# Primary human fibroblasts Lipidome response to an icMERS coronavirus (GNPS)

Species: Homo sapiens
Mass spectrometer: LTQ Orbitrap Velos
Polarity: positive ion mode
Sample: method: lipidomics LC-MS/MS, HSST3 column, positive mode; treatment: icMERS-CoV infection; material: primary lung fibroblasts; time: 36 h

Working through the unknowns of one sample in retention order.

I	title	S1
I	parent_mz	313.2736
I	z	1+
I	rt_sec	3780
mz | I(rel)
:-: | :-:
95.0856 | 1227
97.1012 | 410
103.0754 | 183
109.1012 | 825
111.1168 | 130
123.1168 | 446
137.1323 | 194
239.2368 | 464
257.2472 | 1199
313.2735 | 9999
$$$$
Likely the lipid MG 16:0 (C19H38O4, [M+H-H2O]+).
Annotated peaks: 313.2735 C19H37O3+ (precursor); 257.2472 C16H33O2+; 239.2368 C16H31O+; 137.1323 C10H17+; 123.1168 C9H15+; 111.1168 C8H15+; 109.1012 C8H13+; 103.0754 C5H11O2+; 97.1012 C7H13+; 95.0856 C7H11+

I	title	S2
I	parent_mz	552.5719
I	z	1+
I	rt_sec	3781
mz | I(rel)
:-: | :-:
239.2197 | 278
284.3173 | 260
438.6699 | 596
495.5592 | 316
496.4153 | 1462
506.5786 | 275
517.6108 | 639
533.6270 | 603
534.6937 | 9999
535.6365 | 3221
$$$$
Tentative composition C36H74NO2+.

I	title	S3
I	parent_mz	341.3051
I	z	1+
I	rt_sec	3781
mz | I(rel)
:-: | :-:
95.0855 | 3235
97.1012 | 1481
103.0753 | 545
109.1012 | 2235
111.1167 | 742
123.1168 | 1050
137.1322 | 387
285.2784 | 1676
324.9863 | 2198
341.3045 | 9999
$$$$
Likely the lipid MG 18:0 (C21H42O4, [M+H-H2O]+).
Annotated peaks: 341.3045 C21H41O3+ (precursor); 285.2784 C18H37O2+; 137.1322 C10H17+; 123.1168 C9H15+; 111.1167 C8H15+; 109.1012 C8H13+; 103.0753 C5H11O2+; 97.1012 C7H13+; 95.0855 C7H11+

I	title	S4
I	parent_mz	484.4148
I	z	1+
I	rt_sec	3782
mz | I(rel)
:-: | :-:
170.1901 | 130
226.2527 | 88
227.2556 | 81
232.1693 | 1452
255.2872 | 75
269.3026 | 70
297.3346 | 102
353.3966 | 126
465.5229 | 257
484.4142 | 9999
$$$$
Formula candidates: C32H54NO2+ (score 0.57, explains 48%). If right, neutral C32H53NO2, [M+H]+. Under C32H54NO2+: fragment formulas: 232.1693 C15H22NO+, 226.2527 C15H32N+, 170.1901 C11H24N+.

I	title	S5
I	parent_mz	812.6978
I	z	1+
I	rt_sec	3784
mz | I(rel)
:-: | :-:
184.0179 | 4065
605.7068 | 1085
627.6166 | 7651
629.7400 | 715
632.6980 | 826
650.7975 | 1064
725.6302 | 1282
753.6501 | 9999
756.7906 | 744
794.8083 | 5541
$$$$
C48H94NO8+; most likely C48H93NO8 as [M+H]+. No structure assigned. This scan alone may not settle the call.
Annotated peaks: 725.6302 C44H85O7+

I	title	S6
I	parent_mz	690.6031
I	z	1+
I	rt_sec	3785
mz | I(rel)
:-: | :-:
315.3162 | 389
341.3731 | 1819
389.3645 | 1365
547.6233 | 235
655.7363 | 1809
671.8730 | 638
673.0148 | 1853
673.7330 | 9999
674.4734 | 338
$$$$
The ion is C43H80NO5+. This scan alone may not settle the call. Much of the strong signal is not assigned to this ion.

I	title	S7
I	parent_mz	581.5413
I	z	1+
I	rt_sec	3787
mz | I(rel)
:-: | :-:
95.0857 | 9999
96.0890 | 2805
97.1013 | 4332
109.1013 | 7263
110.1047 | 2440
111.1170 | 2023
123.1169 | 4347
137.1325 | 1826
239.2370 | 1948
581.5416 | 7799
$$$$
Small ions: 137.1325 C10H17+, 123.1169 C9H15+, 111.1170 C8H15+, 109.1013 C8H13+, 97.1013 C7H13+, 95.0857 C7H11+. Formula candidates: C39H69N2O+ (score 0.10, explains 63%).

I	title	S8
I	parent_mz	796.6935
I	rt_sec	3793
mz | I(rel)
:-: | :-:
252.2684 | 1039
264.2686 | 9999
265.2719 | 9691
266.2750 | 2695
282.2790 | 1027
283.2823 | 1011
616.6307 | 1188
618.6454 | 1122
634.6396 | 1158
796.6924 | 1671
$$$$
Neutral losses: C6H10O5 to 634.6396, C6H12O6 to 616.6307.

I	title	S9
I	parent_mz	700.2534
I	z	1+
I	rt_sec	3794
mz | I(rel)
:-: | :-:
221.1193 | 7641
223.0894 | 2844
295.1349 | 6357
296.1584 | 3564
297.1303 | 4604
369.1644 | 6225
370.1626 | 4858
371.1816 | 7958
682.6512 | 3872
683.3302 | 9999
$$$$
Likely siloxane background ion. This scan alone may not settle the call.

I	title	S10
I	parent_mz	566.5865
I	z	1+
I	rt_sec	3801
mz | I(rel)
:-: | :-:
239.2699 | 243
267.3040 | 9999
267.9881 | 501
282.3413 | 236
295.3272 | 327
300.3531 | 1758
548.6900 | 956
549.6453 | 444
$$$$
The ion is C37H76NO2+. This scan alone may not settle the call.
Annotated peaks: 267.3040 C19H39+

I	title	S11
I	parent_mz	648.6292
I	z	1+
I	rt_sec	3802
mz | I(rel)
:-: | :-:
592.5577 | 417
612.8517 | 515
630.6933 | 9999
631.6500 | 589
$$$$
The ion is C42H82NO3+. This scan alone may not settle the call. Much of the strong signal is not assigned to this ion.

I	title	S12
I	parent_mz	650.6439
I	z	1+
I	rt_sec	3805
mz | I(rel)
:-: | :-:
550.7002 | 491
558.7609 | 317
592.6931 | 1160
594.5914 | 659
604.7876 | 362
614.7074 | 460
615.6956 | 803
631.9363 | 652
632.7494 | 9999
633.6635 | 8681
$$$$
Tentative composition C42H84NO3+. This scan alone may not settle the call. Much of the strong signal is not assigned to this ion.

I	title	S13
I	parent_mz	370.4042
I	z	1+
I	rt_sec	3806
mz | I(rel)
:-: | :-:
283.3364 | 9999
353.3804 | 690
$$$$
The ion is C24H52NO+. This scan alone may not settle the call.
Annotated peaks: 283.3364 C20H43+

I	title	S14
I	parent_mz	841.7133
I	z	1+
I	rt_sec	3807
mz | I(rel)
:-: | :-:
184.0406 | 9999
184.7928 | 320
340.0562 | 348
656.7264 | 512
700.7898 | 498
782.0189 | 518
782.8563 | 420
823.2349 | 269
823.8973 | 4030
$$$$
Lipid SM 44:2;O2 (C49H97N2O6P, [M+H]+); chains and positions are not fixed. This scan alone may not settle the call.

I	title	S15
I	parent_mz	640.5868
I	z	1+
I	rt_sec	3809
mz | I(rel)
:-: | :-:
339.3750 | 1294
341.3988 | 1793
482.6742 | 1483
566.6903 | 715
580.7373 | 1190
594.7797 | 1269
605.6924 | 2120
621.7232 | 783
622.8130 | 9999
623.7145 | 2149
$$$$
Tentative composition C39H78NO5+. Much of the strong signal is not assigned to this ion.

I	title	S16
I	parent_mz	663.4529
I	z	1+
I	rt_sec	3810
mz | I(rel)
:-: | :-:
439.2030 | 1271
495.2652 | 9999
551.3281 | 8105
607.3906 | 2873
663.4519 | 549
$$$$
Likely Tris(2,4-di-tert-butylphenyl)phosphate, CC(C)(C)c1ccc(OP(=O)(Oc2ccc(C(C)(C)C)cc2C(C)(C)C)Oc2ccc(C(C)(C)C)cc2C(C)(C)C)c(C(C)(C)C)c1 or a close isomer (C42H63O4P, [M+H]+). Likely class: Organic phosphoric acids and derivatives.
Annotated peaks: 663.4519 C42H64O4P+ (precursor); 607.3906 C38H56O4P+; 551.3281 C34H48O4P+; 495.2652 C30H40O4P+; 439.2030 C26H32O4P+
Possible structures for C42H63O4P [M+H]+ (probability): Tris(2,4-di-tert-butylphenyl)phosphate, CC(C)(C)c1ccc(OP(=O)(Oc2ccc(C(C)(C)C)cc2C(C)(C)C)Oc2ccc(C(C)(C)C)cc2C(C)(C)C)c(C(C)(C)C)c1 (0.40); tris(3,5-ditert-butylphenyl) phosphate, CC(C)(C)c1cc(OP(=O)(Oc2cc(C(C)(C)C)cc(C(C)(C)C)c2)Oc2cc(C(C)(C)C)cc(C(C)(C)C)c2)cc(C(C)(C)C)c1 (0.04); none of these (0.56)

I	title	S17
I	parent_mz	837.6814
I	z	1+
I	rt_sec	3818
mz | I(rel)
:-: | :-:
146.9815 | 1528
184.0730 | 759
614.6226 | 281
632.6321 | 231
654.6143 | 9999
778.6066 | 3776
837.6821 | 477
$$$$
Likely the lipid SM 42:1;O2 (C47H95N2O6P, [M+Na]+).
Annotated peaks: 837.6821 C47H95N2NaO6P+ (precursor); 778.6066 C44H86NNaO6P+; 146.9815 C2H5NaO4P+

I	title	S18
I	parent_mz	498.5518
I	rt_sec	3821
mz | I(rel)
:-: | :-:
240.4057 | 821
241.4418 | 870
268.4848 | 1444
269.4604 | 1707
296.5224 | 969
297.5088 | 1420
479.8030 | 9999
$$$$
Likely inorganic or metal-containing ion. This scan alone may not settle the call.

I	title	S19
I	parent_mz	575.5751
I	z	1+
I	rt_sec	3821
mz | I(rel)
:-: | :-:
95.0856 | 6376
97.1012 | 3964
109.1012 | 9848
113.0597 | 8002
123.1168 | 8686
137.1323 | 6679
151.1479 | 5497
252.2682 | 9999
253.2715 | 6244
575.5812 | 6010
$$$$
Small ions: 151.1479 C11H19+, 137.1323 C10H17+, 123.1168 C9H15+, 109.1012 C8H13+, 97.1012 C7H13+, 95.0856 C7H11+.

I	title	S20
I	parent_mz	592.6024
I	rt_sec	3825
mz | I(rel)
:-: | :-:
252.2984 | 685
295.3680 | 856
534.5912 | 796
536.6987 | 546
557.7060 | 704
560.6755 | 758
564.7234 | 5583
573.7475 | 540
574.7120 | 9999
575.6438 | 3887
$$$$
The ion is C39H78NO2+. This scan alone may not settle the call.

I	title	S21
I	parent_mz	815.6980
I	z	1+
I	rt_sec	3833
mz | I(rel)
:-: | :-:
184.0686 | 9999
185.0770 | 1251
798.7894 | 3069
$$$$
The ion is C47H96N2O6P+.

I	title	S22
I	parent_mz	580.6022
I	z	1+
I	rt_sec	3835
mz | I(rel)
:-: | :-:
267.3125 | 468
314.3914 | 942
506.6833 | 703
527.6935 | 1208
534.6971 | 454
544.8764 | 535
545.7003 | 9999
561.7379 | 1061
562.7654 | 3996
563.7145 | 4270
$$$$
Tentative composition C38H78NO2+. This scan alone may not settle the call.

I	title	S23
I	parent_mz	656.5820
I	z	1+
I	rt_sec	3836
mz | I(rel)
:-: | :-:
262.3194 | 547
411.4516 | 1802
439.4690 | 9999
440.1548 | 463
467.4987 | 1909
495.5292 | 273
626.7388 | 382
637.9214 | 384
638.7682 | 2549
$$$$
The ion is C39H78NO6+. This scan alone may not settle the call.

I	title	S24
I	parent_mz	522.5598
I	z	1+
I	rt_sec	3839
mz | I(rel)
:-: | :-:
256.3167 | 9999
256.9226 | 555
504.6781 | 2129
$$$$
Tentative composition C35H72NO+. This scan alone may not settle the call.

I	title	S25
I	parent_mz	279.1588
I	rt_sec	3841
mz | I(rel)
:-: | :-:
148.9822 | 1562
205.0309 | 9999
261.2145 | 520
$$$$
Tentative composition C16H23O4+. Much of the strong signal is not assigned to this ion.

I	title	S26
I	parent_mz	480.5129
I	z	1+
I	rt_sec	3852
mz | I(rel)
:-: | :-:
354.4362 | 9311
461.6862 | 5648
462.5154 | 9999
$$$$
Tentative composition C32H66NO+.

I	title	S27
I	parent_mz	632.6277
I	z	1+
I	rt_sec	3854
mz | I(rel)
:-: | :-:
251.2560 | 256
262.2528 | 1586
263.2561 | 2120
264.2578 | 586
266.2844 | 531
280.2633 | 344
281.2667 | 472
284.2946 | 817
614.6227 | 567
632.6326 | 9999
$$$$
Likely inorganic or metal-containing ion. This scan alone may not settle the call.

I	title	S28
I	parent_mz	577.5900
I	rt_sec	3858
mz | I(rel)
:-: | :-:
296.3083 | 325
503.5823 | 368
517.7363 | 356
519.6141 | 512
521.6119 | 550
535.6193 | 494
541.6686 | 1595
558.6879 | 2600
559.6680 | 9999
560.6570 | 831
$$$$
Tentative composition C39H77O2+. This scan alone may not settle the call.

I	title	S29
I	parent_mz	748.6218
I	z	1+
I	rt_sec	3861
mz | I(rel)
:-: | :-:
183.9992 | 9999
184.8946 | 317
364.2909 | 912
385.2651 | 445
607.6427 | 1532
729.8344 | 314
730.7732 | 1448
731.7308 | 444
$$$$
The ion is C42H87NO7P+. This scan alone may not settle the call.

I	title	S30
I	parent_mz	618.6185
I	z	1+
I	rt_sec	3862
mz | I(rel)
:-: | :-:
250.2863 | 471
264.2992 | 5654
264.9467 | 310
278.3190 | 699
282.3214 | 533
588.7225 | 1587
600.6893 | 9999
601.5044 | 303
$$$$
The ion is C41H80NO2+. This scan alone may not settle the call. Much of the strong signal is not assigned to this ion.

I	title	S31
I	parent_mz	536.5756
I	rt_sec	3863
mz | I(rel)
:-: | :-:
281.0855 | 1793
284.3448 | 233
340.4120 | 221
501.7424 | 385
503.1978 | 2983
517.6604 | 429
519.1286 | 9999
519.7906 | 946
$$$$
Likely siloxane background ion. This scan alone may not settle the call.

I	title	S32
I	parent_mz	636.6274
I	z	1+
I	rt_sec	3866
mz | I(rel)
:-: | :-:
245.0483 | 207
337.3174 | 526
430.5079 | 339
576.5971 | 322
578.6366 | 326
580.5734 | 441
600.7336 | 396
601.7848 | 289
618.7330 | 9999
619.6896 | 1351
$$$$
The ion is C41H82NO3+. This scan alone may not settle the call.

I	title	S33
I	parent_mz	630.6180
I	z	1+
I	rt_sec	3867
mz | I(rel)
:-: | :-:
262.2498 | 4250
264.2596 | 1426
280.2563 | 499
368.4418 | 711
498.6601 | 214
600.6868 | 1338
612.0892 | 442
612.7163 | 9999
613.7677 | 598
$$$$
Tentative composition C42H80NO2+. Much of the strong signal is not assigned to this ion.

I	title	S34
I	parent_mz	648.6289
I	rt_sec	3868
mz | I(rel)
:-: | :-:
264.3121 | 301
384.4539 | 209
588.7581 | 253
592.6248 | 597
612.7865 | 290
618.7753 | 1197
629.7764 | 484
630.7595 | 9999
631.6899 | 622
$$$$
Tentative composition C42H82NO3+. Much of the strong signal is not assigned to this ion.
